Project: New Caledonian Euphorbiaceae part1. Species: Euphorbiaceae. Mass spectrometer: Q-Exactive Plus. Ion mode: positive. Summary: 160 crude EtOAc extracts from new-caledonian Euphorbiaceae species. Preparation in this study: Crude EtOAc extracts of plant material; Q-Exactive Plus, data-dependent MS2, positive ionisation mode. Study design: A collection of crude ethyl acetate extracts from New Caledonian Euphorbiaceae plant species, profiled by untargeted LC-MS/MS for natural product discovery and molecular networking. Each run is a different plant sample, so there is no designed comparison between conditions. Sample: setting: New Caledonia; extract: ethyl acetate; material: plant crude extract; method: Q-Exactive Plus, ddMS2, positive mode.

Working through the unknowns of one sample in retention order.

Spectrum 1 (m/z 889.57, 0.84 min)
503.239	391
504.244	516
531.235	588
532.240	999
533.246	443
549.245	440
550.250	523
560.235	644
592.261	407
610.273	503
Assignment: No confident match or formula.

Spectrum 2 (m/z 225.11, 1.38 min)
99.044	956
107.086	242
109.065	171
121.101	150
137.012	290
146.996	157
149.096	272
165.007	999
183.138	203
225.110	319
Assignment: By mass alone: 99.044 C5H7O2+.

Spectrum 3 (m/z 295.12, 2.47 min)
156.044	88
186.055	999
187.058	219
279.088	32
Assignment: Unknown.

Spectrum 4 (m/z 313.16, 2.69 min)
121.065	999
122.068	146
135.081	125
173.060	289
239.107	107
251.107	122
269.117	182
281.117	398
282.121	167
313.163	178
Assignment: By mass alone: 135.081 C9H11O+, 121.065 C8H9O+.

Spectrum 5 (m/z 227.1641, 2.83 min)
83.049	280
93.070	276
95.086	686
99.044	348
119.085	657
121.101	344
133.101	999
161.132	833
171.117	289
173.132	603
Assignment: By mass alone: 99.044 C5H7O2+, 95.086 C7H11+, 93.070 C7H9+, 83.049 C5H7O+.

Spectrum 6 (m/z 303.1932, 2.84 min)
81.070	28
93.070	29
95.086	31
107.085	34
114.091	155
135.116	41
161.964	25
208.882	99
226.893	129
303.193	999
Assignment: By mass alone: 114.091 C6H12NO+, 107.085 C8H11+, 95.086 C7H11+, 93.070 C7H9+, 81.070 C6H9+.

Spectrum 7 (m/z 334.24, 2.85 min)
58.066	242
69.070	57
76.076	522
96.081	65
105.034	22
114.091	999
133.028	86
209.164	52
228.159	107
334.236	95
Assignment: By mass alone: 114.091 C6H12NO+, 96.081 C6H10N+, 76.076 C3H10NO+, 69.070 C5H9+, 58.066 C3H8N+.

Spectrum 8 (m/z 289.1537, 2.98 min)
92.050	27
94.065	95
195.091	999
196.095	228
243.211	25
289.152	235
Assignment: Ion formula probably C19H18N3+. What was isolated is the M+1 isotope of that ion. (p = 0.61)

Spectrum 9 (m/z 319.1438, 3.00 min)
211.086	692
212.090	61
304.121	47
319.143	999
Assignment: Not annotated.

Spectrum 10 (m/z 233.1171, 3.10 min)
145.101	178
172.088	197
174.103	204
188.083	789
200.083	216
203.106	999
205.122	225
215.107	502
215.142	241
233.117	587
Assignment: Not annotated.

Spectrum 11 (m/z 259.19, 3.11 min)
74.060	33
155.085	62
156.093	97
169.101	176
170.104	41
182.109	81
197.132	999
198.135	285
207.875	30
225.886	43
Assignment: Not annotated.

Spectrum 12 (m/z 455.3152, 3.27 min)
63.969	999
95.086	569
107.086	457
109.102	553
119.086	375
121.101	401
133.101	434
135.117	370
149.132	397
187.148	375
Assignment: By mass alone: 119.086 C9H11+, 109.102 C8H13+, 107.086 C8H11+, 95.086 C7H11+.

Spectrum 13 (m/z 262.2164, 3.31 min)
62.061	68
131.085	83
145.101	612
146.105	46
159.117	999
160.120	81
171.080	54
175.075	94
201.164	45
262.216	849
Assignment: By mass alone: 131.085 C10H11+, 62.061 C2H8NO+.

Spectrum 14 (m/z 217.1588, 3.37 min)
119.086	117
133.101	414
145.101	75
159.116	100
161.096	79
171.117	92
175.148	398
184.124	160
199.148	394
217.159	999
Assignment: By mass alone: 171.117 C13H15+, 119.086 C9H11+.

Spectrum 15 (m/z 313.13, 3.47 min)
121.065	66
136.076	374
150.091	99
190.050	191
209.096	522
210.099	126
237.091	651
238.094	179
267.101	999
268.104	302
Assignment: By mass alone: 136.076 C8H10NO+, 121.065 C8H9O+. Commonly read as 136.076 (tyrosine immonium), though other structures fit.

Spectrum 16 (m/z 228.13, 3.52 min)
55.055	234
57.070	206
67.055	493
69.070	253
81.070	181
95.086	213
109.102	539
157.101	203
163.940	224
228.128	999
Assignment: No annotation.

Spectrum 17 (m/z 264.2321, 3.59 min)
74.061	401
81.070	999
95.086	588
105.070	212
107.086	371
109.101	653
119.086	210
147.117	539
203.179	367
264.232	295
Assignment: By mass alone: 119.086 C9H11+, 109.101 C8H13+, 107.086 C8H11+, 105.070 C8H9+, 95.086 C7H11+, 81.070 C6H9+, 74.061 C3H8NO+.

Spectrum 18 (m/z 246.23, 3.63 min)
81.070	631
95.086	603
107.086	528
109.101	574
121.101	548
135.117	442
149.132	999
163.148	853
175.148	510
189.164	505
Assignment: Ion formula C18H29+; adduct and structure open. What was isolated is the M+1 isotope of that ion. (p = 0.90)

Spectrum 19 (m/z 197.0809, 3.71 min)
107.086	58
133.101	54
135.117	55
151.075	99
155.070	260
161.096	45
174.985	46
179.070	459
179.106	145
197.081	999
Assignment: By mass alone: 107.086 C8H11+.

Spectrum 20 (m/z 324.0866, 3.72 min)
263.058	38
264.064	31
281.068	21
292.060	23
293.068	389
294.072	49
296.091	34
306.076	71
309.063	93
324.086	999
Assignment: Unassigned.

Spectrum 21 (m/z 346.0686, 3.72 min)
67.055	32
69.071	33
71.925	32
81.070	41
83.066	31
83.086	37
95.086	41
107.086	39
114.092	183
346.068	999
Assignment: By mass alone: 114.092 C6H12NO+, 107.086 C8H11+, 95.086 C7H11+, 83.086 C6H11+, 81.070 C6H9+, 69.071 C5H9+, 67.055 C5H7+.

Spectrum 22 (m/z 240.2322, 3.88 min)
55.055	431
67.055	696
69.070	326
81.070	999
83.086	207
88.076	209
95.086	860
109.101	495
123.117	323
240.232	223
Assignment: By mass alone: 109.101 C8H13+, 95.086 C7H11+, 88.076 C4H10NO+, 83.086 C6H11+, 81.070 C6H9+, 69.070 C5H9+, 67.055 C5H7+, 55.055 C4H7+.

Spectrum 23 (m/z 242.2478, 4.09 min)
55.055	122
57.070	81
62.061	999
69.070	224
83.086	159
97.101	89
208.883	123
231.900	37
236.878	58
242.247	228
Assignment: By mass alone: 97.101 C7H13+, 83.086 C6H11+, 69.070 C5H9+, 62.061 C2H8NO+, 57.070 C4H9+, 55.055 C4H7+.

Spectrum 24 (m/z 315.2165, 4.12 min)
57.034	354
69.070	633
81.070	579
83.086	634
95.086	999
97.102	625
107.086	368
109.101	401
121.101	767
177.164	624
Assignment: By mass alone: 109.101 C8H13+, 107.086 C8H11+, 97.102 C7H13+, 95.086 C7H11+, 83.086 C6H11+, 81.070 C6H9+, 69.070 C5H9+, 57.034 C3H5O+.

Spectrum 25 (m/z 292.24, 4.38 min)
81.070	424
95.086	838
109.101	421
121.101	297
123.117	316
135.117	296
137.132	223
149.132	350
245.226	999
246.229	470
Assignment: By mass alone: 137.132 C10H17+, 109.101 C8H13+, 95.086 C7H11+, 81.070 C6H9+.

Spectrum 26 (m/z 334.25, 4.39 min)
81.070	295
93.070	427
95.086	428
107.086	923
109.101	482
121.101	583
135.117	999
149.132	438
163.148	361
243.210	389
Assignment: By mass alone: 163.148 C12H19+, 109.101 C8H13+, 107.086 C8H11+, 95.086 C7H11+, 93.070 C7H9+, 81.070 C6H9+.

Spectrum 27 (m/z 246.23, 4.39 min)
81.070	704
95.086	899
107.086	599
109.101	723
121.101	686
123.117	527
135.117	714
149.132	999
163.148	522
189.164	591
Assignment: Ion formula probably C18H29+. What was isolated is the M+1 isotope of that ion. (p = 0.76)

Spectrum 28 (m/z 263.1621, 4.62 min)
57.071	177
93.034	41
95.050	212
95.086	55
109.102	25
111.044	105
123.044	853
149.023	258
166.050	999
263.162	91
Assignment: By mass alone: 111.044 C6H7O2+, 95.086 C7H11+, 95.050 C6H7O+, 57.071 C4H9+.

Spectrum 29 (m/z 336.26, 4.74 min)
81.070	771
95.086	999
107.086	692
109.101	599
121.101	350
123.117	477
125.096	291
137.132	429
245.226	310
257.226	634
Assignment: Ion formula probably C21H35O3+. What was isolated is the M+1 isotope of that ion. (p = 0.62)

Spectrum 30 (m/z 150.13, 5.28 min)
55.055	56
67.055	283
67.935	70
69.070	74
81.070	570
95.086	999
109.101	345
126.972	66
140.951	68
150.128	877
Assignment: By mass alone: 95.086 C7H11+, 81.070 C6H9+, 69.070 C5H9+, 67.055 C5H7+, 55.055 C4H7+.

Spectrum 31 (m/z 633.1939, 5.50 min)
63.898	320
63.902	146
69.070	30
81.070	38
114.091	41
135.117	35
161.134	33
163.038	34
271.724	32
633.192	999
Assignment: By mass alone: 81.070 C6H9+, 69.070 C5H9+.

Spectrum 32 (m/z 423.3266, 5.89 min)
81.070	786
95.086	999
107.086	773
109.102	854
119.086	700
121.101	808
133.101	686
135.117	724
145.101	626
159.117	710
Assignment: By mass alone: 119.086 C9H11+, 109.102 C8H13+, 107.086 C8H11+, 95.086 C7H11+, 81.070 C6H9+.

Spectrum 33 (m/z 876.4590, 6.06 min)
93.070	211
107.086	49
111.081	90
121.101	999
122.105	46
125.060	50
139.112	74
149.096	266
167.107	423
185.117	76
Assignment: By mass alone: 149.096 C10H13O+, 111.081 C7H11O+, 93.070 C7H9+.

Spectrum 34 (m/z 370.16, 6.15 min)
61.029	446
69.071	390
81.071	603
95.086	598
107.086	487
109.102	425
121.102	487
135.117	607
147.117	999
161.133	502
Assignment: By mass alone: 109.102 C8H13+, 107.086 C8H11+, 95.086 C7H11+.
